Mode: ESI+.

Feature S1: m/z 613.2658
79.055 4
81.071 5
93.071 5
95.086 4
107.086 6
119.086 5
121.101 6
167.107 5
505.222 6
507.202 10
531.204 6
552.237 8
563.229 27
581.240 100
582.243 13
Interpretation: Ranked ion formulas (unconfirmed): C33H41O11+ (87% of fragment height); C34H37N4O7+ (83% of fragment height). The first would be C33H40O11 as [M+H]+. If C33H41O11+: fragment formulas: 581.240 C32H37O10+, 563.229 C32H35O9+, 531.204 C31H31O8+, 507.202 C29H31O8+, 505.222 C30H33O7+, 167.107 C10H15O2+, 121.101 C9H13+, 119.086 C9H11+, 107.086 C8H11+, 95.086 C7H11+, 93.071 C7H9+, 81.071 C6H9+, 79.055 C6H7+. Precursor loses CH4O to 581.240. Energy setting: 27.5.

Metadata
Organism listed for the study: Platycodon grandiflorus
Mass spectrometer: Q Exactive
Title: Reference metabolome of Platycodon grandiflorus, several tissues, redundant spectra removed
